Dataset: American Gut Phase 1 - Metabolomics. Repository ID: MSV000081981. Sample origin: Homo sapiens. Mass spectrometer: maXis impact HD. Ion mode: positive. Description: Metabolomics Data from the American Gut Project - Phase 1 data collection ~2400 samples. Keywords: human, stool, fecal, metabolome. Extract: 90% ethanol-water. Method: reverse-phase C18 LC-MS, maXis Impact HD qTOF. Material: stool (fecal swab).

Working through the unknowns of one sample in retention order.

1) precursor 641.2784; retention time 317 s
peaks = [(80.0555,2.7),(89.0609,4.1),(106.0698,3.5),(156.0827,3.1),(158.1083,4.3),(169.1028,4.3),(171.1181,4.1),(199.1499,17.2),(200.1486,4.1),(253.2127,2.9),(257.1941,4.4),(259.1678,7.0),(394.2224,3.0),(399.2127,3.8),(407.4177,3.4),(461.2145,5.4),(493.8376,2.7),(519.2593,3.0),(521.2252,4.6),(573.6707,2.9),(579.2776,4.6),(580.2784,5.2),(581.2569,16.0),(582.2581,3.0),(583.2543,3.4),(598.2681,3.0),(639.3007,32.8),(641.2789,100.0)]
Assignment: Tentative composition C29H46NaO14+. A better scan would help confirm this.

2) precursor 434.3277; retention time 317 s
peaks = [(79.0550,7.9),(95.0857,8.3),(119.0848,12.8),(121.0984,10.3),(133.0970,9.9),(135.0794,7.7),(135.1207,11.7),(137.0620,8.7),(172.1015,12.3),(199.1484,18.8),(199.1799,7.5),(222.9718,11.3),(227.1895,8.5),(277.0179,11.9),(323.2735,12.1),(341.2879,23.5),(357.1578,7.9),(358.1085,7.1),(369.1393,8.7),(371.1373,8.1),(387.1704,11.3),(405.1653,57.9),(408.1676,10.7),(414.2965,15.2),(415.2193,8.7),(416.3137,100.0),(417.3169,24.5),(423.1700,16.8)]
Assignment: The ion is C26H44NO4+. Some main peaks are unassigned, so the spectrum may be mixed.

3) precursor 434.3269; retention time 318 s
peaks = [(76.0397,15.7,"C2H6NO2+"),(121.1014,5.6,"C9H13+"),(135.1183,7.1),(149.1313,8.9,"C11H17+"),(159.1185,5.5),(161.1333,6.0),(175.1430,9.4),(187.1484,6.2,"C14H19+"),(201.1635,5.5,"C15H21+"),(217.1570,5.2,"C15H21O+"),(217.2014,7.1),(231.1780,6.2),(233.1917,5.4),(321.2558,5.6,"C24H33+"),(323.2722,7.0,"C24H35+"),(324.2784,8.9),(339.2615,5.7),(341.2844,26.5,"C24H37O+ (C2H7NO3 lost)"),(342.2857,9.0),(387.1530,12.0),(405.1649,27.6),(414.3006,19.6),(415.2990,10.3),(416.3171,100.0,"C26H42NO3+ (H2O lost)"),(417.3211,15.8),(423.1730,7.9),(428.1858,5.8),(432.3131,10.2)]
Assignment: Likely Glycolithocholic acid, CC(CCC(=O)NCC(=O)O)C1CCC2C3CCC4CC(O)CCC4(C)C3CCC12C or a close isomer (C26H43NO4, [M+H]+). A better scan would help confirm this.
Structure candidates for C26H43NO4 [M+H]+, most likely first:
Glycolithocholic acid, CC(CCC(=O)NCC(=O)O)C1CCC2C3CCC4CC(O)CCC4(C)C3CCC12C: 23%
CC(CCC(=O)NCC(=O)O)C1CCC2C3CCC4CCCCC4(C)C3CC(O)C12C (in silico): 3%
something else: 74%
